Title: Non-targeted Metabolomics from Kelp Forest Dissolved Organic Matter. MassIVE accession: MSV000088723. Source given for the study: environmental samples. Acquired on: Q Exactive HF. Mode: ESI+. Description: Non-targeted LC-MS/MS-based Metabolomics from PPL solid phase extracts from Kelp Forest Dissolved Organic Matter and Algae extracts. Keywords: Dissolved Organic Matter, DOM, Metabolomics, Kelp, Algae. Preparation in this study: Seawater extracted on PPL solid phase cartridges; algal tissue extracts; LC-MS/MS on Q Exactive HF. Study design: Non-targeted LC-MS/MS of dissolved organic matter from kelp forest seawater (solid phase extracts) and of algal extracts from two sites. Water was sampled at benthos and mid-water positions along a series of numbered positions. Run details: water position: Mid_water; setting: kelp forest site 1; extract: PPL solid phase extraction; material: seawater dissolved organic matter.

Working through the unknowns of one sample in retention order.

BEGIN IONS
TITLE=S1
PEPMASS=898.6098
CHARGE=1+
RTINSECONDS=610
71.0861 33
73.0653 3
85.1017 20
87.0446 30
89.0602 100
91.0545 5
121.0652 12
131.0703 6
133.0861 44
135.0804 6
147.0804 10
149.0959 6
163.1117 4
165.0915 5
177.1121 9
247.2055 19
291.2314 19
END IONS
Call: Tentatively CCCCCCCCCc1ccc(OCCOCCOCCOCCOCCOCCOCCOCCOCCOCCOCCOCCOCCOCCOCCO)cc1 or a related isomer (C45H84O16, [M+NH4]+). Confidence 0.52.
Peak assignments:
71.0861 = C5H11+
85.1017 = C6H13+
87.0446 = C4H7O2+
89.0602 = C4H9O2+
91.0545 = C7H7+
121.0652 = C8H9O+
131.0703 = C6H11O3+
133.0861 = C6H13O3+
135.0804 = C9H11O+
147.0804 = C10H11O+
149.0959 = C10H13O+
163.1117 = C11H15O+
165.0915 = C10H13O2+
177.1121 = C8H17O4+
247.2055 = C17H27O+
291.2314 = C19H31O2+
Candidates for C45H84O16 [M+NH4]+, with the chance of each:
CCCCCCCCCc1ccc(OCCOCCOCCOCCOCCOCCOCCOCCOCCOCCOCCOCCOCCOCCOCCO)cc1 39%
CCC(C)CCC(CC)c1ccc(OCCOCCOCCOCCOCCOCCOCCOCCOCCOCCOCCOCCOCCOCCOCCO)cc1 4%
something else 57%

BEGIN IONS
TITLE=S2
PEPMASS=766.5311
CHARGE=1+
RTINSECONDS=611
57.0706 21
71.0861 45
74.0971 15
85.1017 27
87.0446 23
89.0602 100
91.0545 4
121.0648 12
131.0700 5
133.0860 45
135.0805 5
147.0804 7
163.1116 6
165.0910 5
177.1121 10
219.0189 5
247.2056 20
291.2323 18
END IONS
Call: Tentatively CCCCCCCCCc1ccc(OCCOCCOCCOCCOCCOCCOCCOCCOCCOCCOCCOCCO)cc1 or a related isomer (C39H72O13, [M+NH4]+). Class: Phenol ethers. Confidence 0.53.
Peak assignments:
57.0706 = C4H9+
71.0861 = C5H11+
85.1017 = C6H13+
87.0446 = C4H7O2+
89.0602 = C4H9O2+
91.0545 = C7H7+
121.0648 = C8H9O+
131.0700 = C6H11O3+
133.0860 = C6H13O3+
135.0805 = C9H11O+
147.0804 = C10H11O+
163.1116 = C11H15O+
165.0910 = C10H13O2+
177.1121 = C8H17O4+
247.2056 = C17H27O+
291.2323 = C19H31O2+
Candidates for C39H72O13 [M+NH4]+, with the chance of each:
CCCCCCCCCc1ccc(OCCOCCOCCOCCOCCOCCOCCOCCOCCOCCOCCOCCO)cc1 34%
CCCCCCC(C)(C)c1ccc(OCCOCCOCCOCCOCCOCCOCCOCCOCCOCCOCCOCCO)cc1 10%
CCC(C)CCC(CC)c1ccc(OCCOCCOCCOCCOCCOCCOCCOCCOCCOCCOCCOCCO)cc1 6%
CCCCC(CCCC)c1ccc(OCCOCCOCCOCCOCCOCCOCCOCCOCCOCCOCCOCCO)cc1 3%
something else 47%

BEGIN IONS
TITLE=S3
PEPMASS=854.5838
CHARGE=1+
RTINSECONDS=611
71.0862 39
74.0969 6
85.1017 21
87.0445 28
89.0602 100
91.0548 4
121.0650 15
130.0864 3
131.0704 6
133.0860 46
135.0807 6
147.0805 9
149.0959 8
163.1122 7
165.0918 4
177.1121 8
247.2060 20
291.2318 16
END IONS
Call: Tentatively CCCCCCCCCc1ccc(OCCOCCOCCOCCOCCOCCOCCOCCOCCOCCOCCOCCOCCOCCO)cc1 or a related isomer (C43H80O15, [M+NH4]+). Class: Phenol ethers. Confidence 0.52.
Peak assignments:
71.0862 = C5H11+
85.1017 = C6H13+
87.0445 = C4H7O2+
89.0602 = C4H9O2+
91.0548 = C7H7+
121.0650 = C8H9O+
131.0704 = C6H11O3+
133.0860 = C6H13O3+
135.0807 = C9H11O+
147.0805 = C10H11O+
149.0959 = C10H13O+
163.1122 = C11H15O+
165.0918 = C10H13O2+
177.1121 = C8H17O4+
247.2060 = C17H27O+
291.2318 = C19H31O2+
Candidates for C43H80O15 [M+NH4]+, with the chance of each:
CCCCCCCCCc1ccc(OCCOCCOCCOCCOCCOCCOCCOCCOCCOCCOCCOCCOCCOCCO)cc1 33%
CCC(C)CCC(CC)c1ccc(OCCOCCOCCOCCOCCOCCOCCOCCOCCOCCOCCOCCOCCOCCO)cc1 6%
CCCCCCC(C)(C)c1ccc(OCCOCCOCCOCCOCCOCCOCCOCCOCCOCCOCCOCCOCCOCCO)cc1 4%
something else 57%

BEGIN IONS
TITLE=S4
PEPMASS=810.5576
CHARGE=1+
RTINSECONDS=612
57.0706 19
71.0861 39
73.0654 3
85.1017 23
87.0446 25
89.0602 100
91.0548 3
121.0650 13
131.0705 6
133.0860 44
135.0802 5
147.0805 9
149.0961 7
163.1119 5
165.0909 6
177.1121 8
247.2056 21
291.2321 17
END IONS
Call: Tentatively CCCCCCCCCc1ccc(OCCOCCOCCOCCOCCOCCOCCOCCOCCOCCOCCOCCOCCO)cc1 or a related isomer (C41H76O14, [M+NH4]+). Confidence 0.52.
Peak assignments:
57.0706 = C4H9+
71.0861 = C5H11+
85.1017 = C6H13+
87.0446 = C4H7O2+
89.0602 = C4H9O2+
121.0650 = C8H9O+
131.0705 = C6H11O3+
133.0860 = C6H13O3+
135.0802 = C9H11O+
147.0805 = C10H11O+
149.0961 = C10H13O+
163.1119 = C11H15O+
165.0909 = C10H13O2+
177.1121 = C8H17O4+
247.2056 = C17H27O+
291.2321 = C19H31O2+
Candidates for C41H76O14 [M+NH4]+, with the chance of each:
CCCCCCCCCc1ccc(OCCOCCOCCOCCOCCOCCOCCOCCOCCOCCOCCOCCOCCO)cc1 23%
CCCCCCC(C)(C)c1ccc(OCCOCCOCCOCCOCCOCCOCCOCCOCCOCCOCCOCCOCCO)cc1 5%
CCC(C)CCC(CC)c1ccc(OCCOCCOCCOCCOCCOCCOCCOCCOCCOCCOCCOCCOCCO)cc1 5%
CCCCCC(C)(CC)c1ccc(OCCOCCOCCOCCOCCOCCOCCOCCOCCOCCOCCOCCOCCO)cc1 3%
something else 64%

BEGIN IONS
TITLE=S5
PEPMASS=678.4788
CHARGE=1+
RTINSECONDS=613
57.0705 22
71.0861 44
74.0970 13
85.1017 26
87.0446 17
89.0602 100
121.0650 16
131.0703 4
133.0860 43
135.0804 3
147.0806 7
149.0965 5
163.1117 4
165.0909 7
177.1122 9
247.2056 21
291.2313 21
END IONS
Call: Tentatively CC(C)CCCCCCc1ccc(OCCOCCOCCOCCOCCOCCOCCOCCOCCOCCO)cc1 or a related isomer (C35H64O11, [M+NH4]+). Class: Phenol ethers. Confidence 0.52.
Peak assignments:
57.0705 = C4H9+
71.0861 = C5H11+
85.1017 = C6H13+
87.0446 = C4H7O2+
89.0602 = C4H9O2+
121.0650 = C8H9O+
133.0860 = C6H13O3+
147.0806 = C10H11O+
149.0965 = C10H13O+
165.0909 = C10H13O2+
177.1122 = C8H17O4+
247.2056 = C17H27O+
Candidates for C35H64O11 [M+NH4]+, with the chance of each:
CCCCCCCCCc1ccc(OCCOCCOCCOCCOCCOCCOCCOCCOCCOCCO)cc1 29%
CCCCCCC(C)(C)c1ccc(OCCOCCOCCOCCOCCOCCOCCOCCOCCOCCO)cc1 14%
CC(C)C(C)CC(C)(C)c1ccc(OCCOCCOCCOCCOCCOCCOCCOCCOCCOCCO)cc1 6%
CC(C)CCCCCCc1ccc(OCCOCCOCCOCCOCCOCCOCCOCCOCCOCCO)cc1 3%
something else 48%

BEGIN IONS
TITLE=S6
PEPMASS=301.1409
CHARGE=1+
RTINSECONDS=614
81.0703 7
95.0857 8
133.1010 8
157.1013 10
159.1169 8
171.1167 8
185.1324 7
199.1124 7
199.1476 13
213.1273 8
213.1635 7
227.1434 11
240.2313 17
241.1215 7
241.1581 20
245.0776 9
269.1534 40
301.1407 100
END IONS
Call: Ion C16H22NaO4+, likely [M+Na]+ of C16H22O4; structure open. Confidence 0.93.
Peak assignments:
81.0703 = C6H9+
95.0857 = C7H11+
133.1010 = C10H13+ loss of C6H9NaO4
157.1013 = C12H13+ loss of C4H9NaO4
159.1169 = C12H15+ loss of C4H7NaO4
171.1167 = C13H15+ loss of C3H7NaO4
185.1324 = C14H17+ loss of C2H5NaO4
199.1124 = C14H15O+ loss of C2H7NaO3
199.1476 = C15H19+ loss of CH3NaO4
213.1273 = C15H17O+ loss of CH5NaO3
227.1434 = C16H19O+ loss of H3NaO3
301.1407 = C16H22NaO4+ (precursor)

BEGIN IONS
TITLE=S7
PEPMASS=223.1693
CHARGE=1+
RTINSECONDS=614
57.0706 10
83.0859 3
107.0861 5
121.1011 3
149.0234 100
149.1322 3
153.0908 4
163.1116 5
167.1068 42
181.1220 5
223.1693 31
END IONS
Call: Ion C14H23O2+, likely [M+H]+ of C14H22O2; structure open. Some main peaks are unassigned, so the spectrum may be mixed.

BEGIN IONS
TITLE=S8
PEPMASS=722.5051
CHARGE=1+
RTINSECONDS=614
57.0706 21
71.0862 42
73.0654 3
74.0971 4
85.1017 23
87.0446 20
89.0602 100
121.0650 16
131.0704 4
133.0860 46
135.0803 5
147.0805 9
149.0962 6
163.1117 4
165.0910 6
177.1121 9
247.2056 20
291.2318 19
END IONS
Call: Tentatively CCCCCCCCCc1ccc(OCCOCCOCCOCCOCCOCCOCCOCCOCCOCCOCCO)cc1 or a related isomer (C37H68O12, [M+NH4]+). Class: Phenol ethers. Confidence 0.53.
Peak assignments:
57.0706 = C4H9+
71.0862 = C5H11+
85.1017 = C6H13+
87.0446 = C4H7O2+
89.0602 = C4H9O2+
121.0650 = C8H9O+
133.0860 = C6H13O3+
135.0803 = C9H11O+
147.0805 = C10H11O+
149.0962 = C10H13O+
163.1117 = C11H15O+
165.0910 = C10H13O2+
177.1121 = C8H17O4+
247.2056 = C17H27O+
291.2318 = C19H31O2+
Candidates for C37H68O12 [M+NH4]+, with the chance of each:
CCCCCCCCCc1ccc(OCCOCCOCCOCCOCCOCCOCCOCCOCCOCCOCCO)cc1 37%
CCCCCCC(C)(C)c1ccc(OCCOCCOCCOCCOCCOCCOCCOCCOCCOCCOCCO)cc1 11%
CCC(C)CCC(CC)c1ccc(OCCOCCOCCOCCOCCOCCOCCOCCOCCOCCOCCO)cc1 6%
something else 46%

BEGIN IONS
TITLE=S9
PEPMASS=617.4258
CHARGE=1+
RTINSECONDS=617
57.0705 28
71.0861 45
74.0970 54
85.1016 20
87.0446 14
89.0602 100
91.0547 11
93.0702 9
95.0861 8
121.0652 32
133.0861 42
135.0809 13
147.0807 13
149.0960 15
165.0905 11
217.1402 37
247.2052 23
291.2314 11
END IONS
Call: [M+H]+ of C33H60O10, probably Nonoxynol-9, CCCCCCCCCc1ccc(OCCOCCOCCOCCOCCOCCOCCOCCOCCO)cc1. Class: Phenol ethers. Confidence 0.71.
Peak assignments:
57.0705 = C4H9+
71.0861 = C5H11+
85.1016 = C6H13+
87.0446 = C4H7O2+
89.0602 = C4H9O2+
91.0547 = C7H7+ benzyl/tropylium
93.0702 = C7H9+
95.0861 = C7H11+
121.0652 = C8H9O+
133.0861 = C6H13O3+
135.0809 = C9H11O+
147.0807 = C10H11O+
149.0960 = C10H13O+
165.0905 = C10H13O2+
247.2052 = C17H27O+
291.2314 = C19H31O2+
Candidates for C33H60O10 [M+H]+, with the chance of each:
Nonoxynol-9, CCCCCCCCCc1ccc(OCCOCCOCCOCCOCCOCCOCCOCCOCCO)cc1 71%
CCC(C)CC(C)(CC)c1ccc(OCCOCCOCCOCCOCCOCCOCCOCCOCCO)cc1 4%
something else 25%

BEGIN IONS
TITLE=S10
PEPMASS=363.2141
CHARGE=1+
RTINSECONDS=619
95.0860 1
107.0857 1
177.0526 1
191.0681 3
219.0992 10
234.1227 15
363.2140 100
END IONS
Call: Best ion formula, uncertain: C19H32NaO5+. This ion alone may not settle the call. Confidence 0.79.
Peak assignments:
177.0526 = C8H10NaO3+ loss of C11H22O2
191.0681 = C9H12NaO3+ loss of C10H20O2
219.0992 = C11H16NaO3+ loss of C8H16O2
363.2140 = C19H32NaO5+ (precursor)

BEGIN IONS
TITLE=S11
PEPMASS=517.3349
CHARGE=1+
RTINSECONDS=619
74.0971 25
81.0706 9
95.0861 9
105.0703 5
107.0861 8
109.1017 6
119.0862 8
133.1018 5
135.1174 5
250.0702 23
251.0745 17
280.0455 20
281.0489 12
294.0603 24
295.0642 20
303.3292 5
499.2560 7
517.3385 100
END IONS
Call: Low-mass fragments fit 135.1174 C10H15+, 133.1018 C10H13+, 119.0862 C9H11+, 109.1017 C8H13+, 107.0861 C8H11+, 105.0703 C8H9+, 95.0861 C7H11+.

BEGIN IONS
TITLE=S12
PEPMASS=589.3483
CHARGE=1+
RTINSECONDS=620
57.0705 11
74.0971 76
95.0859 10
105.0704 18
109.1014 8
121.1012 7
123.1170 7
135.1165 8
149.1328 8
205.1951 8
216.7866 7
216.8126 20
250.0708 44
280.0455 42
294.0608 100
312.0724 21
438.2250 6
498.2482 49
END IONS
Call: Low-mass fragments fit 149.1328 C11H17+, 123.1170 C9H15+, 121.1012 C9H13+, 109.1014 C8H13+, 105.0704 C8H9+, 95.0859 C7H11+, 74.0971 C4H12N+. Tentative formulas, best first: C32H49N2O8+, score 0.25.

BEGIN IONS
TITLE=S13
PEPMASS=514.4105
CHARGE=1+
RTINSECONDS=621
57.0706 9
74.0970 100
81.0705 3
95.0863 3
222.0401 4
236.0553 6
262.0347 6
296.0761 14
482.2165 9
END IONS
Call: Low-mass fragments fit 74.0970 C4H12N+. Tentative formulas, best first: C29H56NO6+, score 0.72.

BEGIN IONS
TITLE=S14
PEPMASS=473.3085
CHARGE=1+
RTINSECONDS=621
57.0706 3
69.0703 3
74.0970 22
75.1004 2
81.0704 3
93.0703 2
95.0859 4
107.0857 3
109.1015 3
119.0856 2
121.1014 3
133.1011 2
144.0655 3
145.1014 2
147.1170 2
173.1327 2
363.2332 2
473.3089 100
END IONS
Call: Ion formula C23H46NaO8+; adduct and structure open. This ion alone may not settle the call.

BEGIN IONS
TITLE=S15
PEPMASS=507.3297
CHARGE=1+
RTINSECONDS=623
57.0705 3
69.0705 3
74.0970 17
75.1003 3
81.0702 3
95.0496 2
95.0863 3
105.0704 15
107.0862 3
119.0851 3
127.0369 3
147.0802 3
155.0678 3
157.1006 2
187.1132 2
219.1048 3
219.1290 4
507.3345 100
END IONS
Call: Low-mass fragments fit 147.0802 C10H11O+, 105.0704 C8H9+, 95.0496 C6H7O+, 81.0702 C6H9+, 74.0970 C4H12N+, 69.0705 C5H9+.
